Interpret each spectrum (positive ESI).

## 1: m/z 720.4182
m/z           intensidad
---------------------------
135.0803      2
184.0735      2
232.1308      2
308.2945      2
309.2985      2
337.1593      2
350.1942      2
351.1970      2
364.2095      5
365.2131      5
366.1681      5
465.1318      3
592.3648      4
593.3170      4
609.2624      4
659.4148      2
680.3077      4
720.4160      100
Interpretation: Low-mass fragments fit 135.0803 C9H11O+. No confident formula. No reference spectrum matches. Observed at 494 s.

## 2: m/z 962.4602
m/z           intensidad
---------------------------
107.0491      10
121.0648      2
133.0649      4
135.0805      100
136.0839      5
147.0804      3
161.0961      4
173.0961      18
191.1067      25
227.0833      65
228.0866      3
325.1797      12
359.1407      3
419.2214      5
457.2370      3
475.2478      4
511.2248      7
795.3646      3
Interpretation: Low-mass fragments fit 135.0805 C9H11O+, 107.0491 C7H7O+. No confident formula. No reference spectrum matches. Observed at 494 s.

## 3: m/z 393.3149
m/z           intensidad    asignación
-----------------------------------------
57.0702       11            C4H9+
69.0700       43            C5H9+
81.0700       6             C6H9+
83.0855       13            C6H11+
95.0855       10            C7H11+
109.1012      6             C8H13+
143.0856      15            C11H11+
170.1176      12
182.1176      100
199.1483      6             C15H19+
213.1638      29            C16H21+
225.1638      20            C17H21+
227.1432      8             C16H19O+
241.1587      6             C17H21O+
249.1638      8             C19H21+
267.1744      15            C19H23O+
375.3043      13            C28H39+ loss of H2O
393.3151      13            C28H41O+ precursor
Interpretation: Best ion formula, uncertain: C28H41O+. A better scan would help confirm this. Observed at 496 s.

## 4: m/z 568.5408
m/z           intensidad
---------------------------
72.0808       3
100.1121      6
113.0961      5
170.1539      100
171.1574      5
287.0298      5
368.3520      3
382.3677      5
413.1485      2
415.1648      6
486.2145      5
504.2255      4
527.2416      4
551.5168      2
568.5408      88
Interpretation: Ranked ion formulas (unconfirmed): C34H70N3O3+ (58% of fragment height). If right, neutral C34H69N3O3, [M+H]+. Assuming C34H70N3O3+: peaks explained: 382.3677 C24H48NO2+, 170.1539 C10H20NO+, 113.0961 C7H13O+, 100.1121 C6H14N+. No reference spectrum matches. Observed at 496 s.

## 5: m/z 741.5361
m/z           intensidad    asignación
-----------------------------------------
67.0544       8             C5H7+
81.0699       11            C6H9+
95.0856       9             C7H11+
100.1121      52            C6H14N+
200.1646      17            C11H22NO2+
210.1489      100           C12H20NO2+
211.1523      10
214.1804      6             C12H24NO2+
224.1646      49            C13H22NO2+
228.1596      44            C12H22NO3+
242.1750      20            C13H24NO3+
306.2794      11            C20H36NO+
328.2119      7             C17H30NO5+
342.2275      11            C18H32NO5+
569.3796      7             C30H53N2O8+
599.5035      16            C37H65N3O3+•
600.5070      15
696.4788      16            C37H66N3O9+ loss of C2H7N
Interpretation: Likely formula C39H69N3O9 ([M+NH4]+, ion C39H73N4O9+). Observed at 497 s.

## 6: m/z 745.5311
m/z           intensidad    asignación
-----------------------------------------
86.0966       4             C5H12N+
100.1122      81            C6H14N+
101.1155      4
184.0735      8
195.0031      15
200.1647      40            C11H22NO2+
201.1682      4
210.1491      13            C12H20NO2+
211.1525      4
228.1596      100           C12H22NO3+
229.1632      10
306.2796      6             C20H36NO+
307.2816      4
308.2946      28            C20H38NO+
309.2991      7
328.2120      20            C17H30NO5+
339.2885      5
455.3116      17            C24H43N2O6+
Interpretation: Best ion formula, uncertain: C38H73N4O10+. Observed at 497 s.

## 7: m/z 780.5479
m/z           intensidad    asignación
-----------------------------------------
69.0336       2
69.0700       2
86.0964       3
87.0441       5             C4H7O2+
89.0597       11
99.0441       5             C5H7O2+
111.0441      4
133.0860      6
155.0703      3
184.0734      29
309.2788      100           C20H37O2+
310.2822      13
Interpretation: Best ion formula, uncertain: C42H80NNaO8P+. Class: Glycerophospholipids. Observed at 498 s.

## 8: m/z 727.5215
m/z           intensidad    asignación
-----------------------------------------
100.1121      38            C6H14N+
182.1540      2
200.1646      21            C11H22NO2+
210.1488      100           C12H20NO2+
211.1522      9
228.1594      52            C12H22NO3+
229.1628      4
328.2116      15            C17H30NO5+
428.2638      2
455.3113      5             C24H43N2O6+
555.3634      7             C29H51N2O8+
682.4622      14            C36H64N3O9+ loss of C2H7N
683.4661      4
727.5203      7             C38H71N4O9+ precursor
Interpretation: Best ion formula, uncertain: C38H71N4O9+. Observed at 499 s.

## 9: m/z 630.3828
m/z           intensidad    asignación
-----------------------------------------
57.0701       1             C4H9+
67.0543       1             C5H7+
69.0699       1             C5H9+
81.0701       1             C6H9+
83.0854       1             C6H11+
93.0700       1             C7H9+
95.0854       1             C7H11+
100.1120      1             C6H14N+
194.1178      1             C11H16NO2+
197.0896      1             C7H14N2NaO3+
301.1885      1             C16H26N2NaO2+
309.2789      12            C20H37O2+
324.1891      2
351.2136      1
353.2296      1
360.2245      1             C15H30N5O5+
602.3889      3             C30H53N5NaO6+ loss of CO
630.3824      100           C31H53N5NaO7+ precursor
Interpretation: Likely formula C31H53N5O7 ([M+Na]+, ion C31H53N5NaO7+). A better scan would help confirm this. Observed at 500 s.

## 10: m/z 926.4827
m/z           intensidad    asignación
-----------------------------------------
107.0491      12            C7H7O+
121.0648      3
133.0649      8             C9H9O+
135.0804      100           C9H11O+
136.0838      4
147.0804      5             C10H11O+
161.0960      9             C11H13O+
173.0961      23            C12H13O+
189.0910      2
191.1066      82            C12H15O2+
192.1101      4
267.1380      3
323.1639      4
325.1795      11            C21H25O3+
419.2214      6             C27H31O4+
457.2371      3
474.2588      3
475.2489      6             C30H35O5+
Interpretation: [M+NH4]+ of C57H64O10; best candidate, uncertain: CC(C)(c1ccc(OCC(O)COc2ccc(C(C)(C)c3ccc(OCC4CO4)cc3)cc2)cc1)c1ccc(OCC(O)COc2ccc(C(C)(C)c3ccc(OCC4CO4)cc3)cc2)cc1. Observed at 500 s.
Candidates for C57H64O10 [M+NH4]+, with the chance of each: CC(C)(c1ccc(OCC(O)COc2ccc(C(C)(C)c3ccc(OCC4CO4)cc3)cc2)cc1)c1ccc(OCC(O)COc2ccc(C(C)(C)c3ccc(OCC4CO4)cc3)cc2)cc1, p=0.65; not listed, p=0.35

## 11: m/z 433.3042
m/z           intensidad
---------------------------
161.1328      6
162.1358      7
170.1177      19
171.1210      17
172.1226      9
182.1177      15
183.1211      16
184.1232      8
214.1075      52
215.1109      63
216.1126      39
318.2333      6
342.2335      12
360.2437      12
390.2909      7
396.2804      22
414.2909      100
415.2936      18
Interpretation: Low-mass fragments fit 170.1177 C9H16NO2+, 161.1328 C12H17+. No confident formula. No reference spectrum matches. Observed at 500 s.

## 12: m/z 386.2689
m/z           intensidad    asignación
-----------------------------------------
95.0856       6             C7H11+
119.0855      5             C9H11+
170.1176      47            C9H16NO2+
173.1325      27            C13H17+
175.1481      9             C13H19+
182.1176      7             C10H16NO2+
189.1638      6             C14H21+
191.1795      17            C14H23+
196.0966      9             C10H14NO3+
196.1333      24            C11H18NO2+
199.1481      8             C15H19+
214.1074      89
215.1109      5
311.1880      5
358.2742      5             C23H36NO2+ loss of CO
368.2582      57            C24H34NO2+ loss of H2O
369.2614      9
386.2686      100           C24H36NO3+ precursor
Interpretation: Likely formula C24H35NO3 ([M+H]+, ion C24H36NO3+). Observed at 500 s.

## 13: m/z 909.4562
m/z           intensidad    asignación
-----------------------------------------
105.0699      8             C8H9+
107.0491      12            C7H7O+
133.0649      32            C9H9O+
135.0804      100           C9H11O+
136.0838      4
145.0647      3
147.0804      7             C10H11O+
161.0961      5             C11H13O+
173.0961      39            C12H13O+
175.1118      4
189.0911      3
191.1067      20            C12H15O2+
209.1172      13            C12H17O3+
267.1379      4
285.1484      8             C18H21O3+
325.1796      17            C21H25O3+
327.1952      3
457.2371      5             C30H33O4+
Interpretation: [M+H]+ of C57H64O10; best candidate, uncertain: CC(C)(c1ccc(OCC(O)COc2ccc(C(C)(C)c3ccc(OCC4CO4)cc3)cc2)cc1)c1ccc(OCC(O)COc2ccc(C(C)(C)c3ccc(OCC4CO4)cc3)cc2)cc1. Observed at 500 s.
Candidates for C57H64O10 [M+H]+, with the chance of each: CC(C)(c1ccc(OCC(O)COc2ccc(C(C)(C)c3ccc(OCC4CO4)cc3)cc2)cc1)c1ccc(OCC(O)COc2ccc(C(C)(C)c3ccc(OCC4CO4)cc3)cc2)cc1, p=0.56; not listed, p=0.44

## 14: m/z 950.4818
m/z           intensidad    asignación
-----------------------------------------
98.0601       5             C5H8NO+
107.0492      12            C7H7O+
133.0648      9             C9H9O+
135.0805      100           C9H11O+
136.0839      5
145.0650      3
147.0804      6             C10H11O+
161.0961      11            C11H13O+
173.0961      33            C12H13O+
191.1067      45            C12H15O2+
192.1105      3
209.1172      5             C12H17O3+
232.1332      13            C14H18NO2+
267.1381      3
325.1796      12            C21H25O3+
457.2373      4
516.2745      3
950.4819      70            C59H68NO10+ precursor
Interpretation: Best ion formula, uncertain: C59H68NO10+. This ion alone may not settle the call. Observed at 501 s.

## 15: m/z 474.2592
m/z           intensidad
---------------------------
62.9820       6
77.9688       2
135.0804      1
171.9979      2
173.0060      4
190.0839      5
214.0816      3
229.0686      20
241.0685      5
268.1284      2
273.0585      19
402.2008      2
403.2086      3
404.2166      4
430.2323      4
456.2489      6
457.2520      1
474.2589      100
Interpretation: Mass differences fit H2O to 456.2489. Low-mass fragments fit 135.0804 C9H11O+. No confident formula. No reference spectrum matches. Observed at 502 s.

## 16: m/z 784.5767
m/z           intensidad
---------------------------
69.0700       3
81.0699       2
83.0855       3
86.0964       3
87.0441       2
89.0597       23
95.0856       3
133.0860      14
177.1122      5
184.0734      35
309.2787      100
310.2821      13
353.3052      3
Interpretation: Low-mass fragments fit 133.0860 C6H13O3+, 89.0597 C4H9O2+. Commonly read as 89.0597 (polyethylene glycol unit), though other structures fit. No confident formula. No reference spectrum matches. Observed at 502 s.

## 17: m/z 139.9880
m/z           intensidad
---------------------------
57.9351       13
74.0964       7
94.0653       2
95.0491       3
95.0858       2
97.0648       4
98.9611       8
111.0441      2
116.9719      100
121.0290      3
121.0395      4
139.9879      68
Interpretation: Reads as inorganic or metal-containing ion. Observed at 502 s.

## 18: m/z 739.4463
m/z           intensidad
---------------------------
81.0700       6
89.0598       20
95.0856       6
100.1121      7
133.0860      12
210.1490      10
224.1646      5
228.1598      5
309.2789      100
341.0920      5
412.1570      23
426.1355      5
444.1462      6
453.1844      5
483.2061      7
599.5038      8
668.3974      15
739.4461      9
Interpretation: Low-mass fragments fit 133.0860 C6H13O3+, 100.1121 C6H14N+, 95.0856 C7H11+, 89.0598 C4H9O2+, 81.0700 C6H9+. Commonly read as 89.0598 (polyethylene glycol unit), though other structures fit. No confident formula. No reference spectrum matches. Observed at 503 s.

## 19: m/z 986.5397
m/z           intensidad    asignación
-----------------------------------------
107.0491      10            C7H7O+
133.0649      5             C9H9O+
135.0804      100           C9H11O+
136.0839      5
147.0805      3
161.0961      3
173.0962      19            C12H13O+
191.1067      33            C12H15O2+
209.1172      22            C12H17O3+
251.1641      12            C15H23O3+
285.1485      3
325.1797      17            C21H25O3+
327.1952      3
419.2216      3
457.2371      3
475.2475      3
493.2588      5             C30H37O6+
609.3203      3
Interpretation: Likely formula C60H72O11 ([M+NH4]+, ion C60H76NO11+). Observed at 504 s.
Candidates for C60H72O11 [M+NH4]+, with the chance of each: CC(C)OCC(O)COc1ccc(C(C)(C)c2ccc(OCC(O)COc3ccc(C(C)(C)c4ccc(OCC(O)COc5ccc(C(C)(C)c6ccc(OCC7CO7)cc6)cc5)cc4)cc3)cc2)cc1 (in silico), p=0.13; not listed, p=0.87

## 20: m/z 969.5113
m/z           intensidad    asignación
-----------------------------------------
105.0700      3
107.0491      10            C7H7O+
133.0649      13            C9H9O+
135.0805      100           C9H11O+
136.0839      4
147.0804      5             C10H11O+
161.0962      4
173.0962      24            C12H13O+
175.1119      3
177.1273      3
191.1068      11            C12H15O2+
209.1173      17            C12H17O3+
251.1642      9             C15H23O3+
285.1486      19            C18H21O3+
325.1797      28            C21H25O3+
326.1830      3
327.1958      4             C21H27O3+
457.2381      3
Interpretation: Best ion formula, uncertain: C60H73O11+. This ion alone may not settle the call. Observed at 504 s.

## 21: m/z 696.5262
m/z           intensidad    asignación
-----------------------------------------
69.0700       3
89.0597       17            C4H9O2+
95.0855       2
100.1121      18
133.0860      11            C6H13O3+
177.1122      3
200.1646      5             C11H22NO2+
210.1489      21            C12H20NO2+
224.1645      7             C13H22NO2+
228.1595      10            C12H22NO3+
242.1751      3
309.2787      100           C20H37O2+
310.2821      12
328.2113      2
Interpretation: Best ion formula, uncertain: C36H74NO11+. A better scan would help confirm this. Observed at 506 s.

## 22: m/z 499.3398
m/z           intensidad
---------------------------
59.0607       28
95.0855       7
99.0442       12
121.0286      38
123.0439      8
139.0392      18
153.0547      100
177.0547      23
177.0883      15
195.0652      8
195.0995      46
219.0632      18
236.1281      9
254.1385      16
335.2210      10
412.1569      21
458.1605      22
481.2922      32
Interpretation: Low-mass fragments fit 153.0547 C8H9O3+, 139.0392 C7H7O3+, 123.0439 C7H7O2+, 99.0442 C5H7O2+, 95.0855 C7H11+, 59.0607 C2H7N2+. No confident formula. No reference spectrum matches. Observed at 507 s.

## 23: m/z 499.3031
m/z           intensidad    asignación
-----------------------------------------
59.0607       5
81.0700       1             C6H9+
99.0443       1             C5H7O2+
121.0285      4             C7H5O2+
139.0392      2             C7H7O3+
153.0547      8             C8H9O3+
177.0551      2             C10H9O3+
177.0887      2             C9H14NaO2+
195.0659      1             C10H11O4+
195.0992      4             C9H16NaO3+
219.0633      2             C10H12NaO4+
236.1282      1
254.1389      1
412.1578      2
453.1848      1
458.1626      2
481.2925      4             C28H42NaO5+ loss of H2O
499.3035      100           C28H44NaO6+ precursor
Interpretation: Best ion formula, uncertain: C28H44NaO6+. The call may need more than this one scan. Observed at 507 s.

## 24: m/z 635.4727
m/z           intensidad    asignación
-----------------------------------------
69.0700       3
83.0856       3
89.0597       12
95.0856       2
133.0860      7
309.2788      100           C20H37O2+
310.2823      12
Interpretation: [M+H]+ of C34H66O10; a weak lead is CCCCCCCCC=CCCCCCCCC(=O)OCCOCCOCCOCCOCCOCCOCCOCCO or something close to it. Observed at 507 s.
Candidates for C34H66O10 [M+H]+, with the chance of each: CCCCCCCCC=CCCCCCCCC(=O)OCCOCCOCCOCCOCCOCCOCCOCCO, p=0.66; not listed, p=0.34

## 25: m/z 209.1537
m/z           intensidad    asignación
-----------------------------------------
59.0369       21
67.0544       39            C5H7+
81.0699       96            C6H9+
93.0700       37            C7H9+
95.0856       91            C7H11+
97.0649       20            C6H9O+
107.0856      46            C8H11+
131.0857      33            C10H11+ loss of C3H10O2
149.1325      27            C11H17+ loss of C2H4O2
151.0391      60
154.0499      100
163.1481      18            C12H19+ loss of CH2O2
167.0702      43
168.0647      20
173.1326      82            C13H17+ loss of 2 H2O
191.0703      19
191.1431      38            C13H19O+ loss of H2O
209.1533      85            C13H21O2+ precursor
Interpretation: Composition C13H21O2+; not identified further. Observed at 507 s.

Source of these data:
Organism or sample type: Alternaria
Acquired on: Q Exactive
Run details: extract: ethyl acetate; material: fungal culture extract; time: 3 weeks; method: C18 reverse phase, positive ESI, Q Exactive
Data set: Chemical and Genetic Fungal Diversity
Keywords: LCMS, ALTERNARIA
Accession: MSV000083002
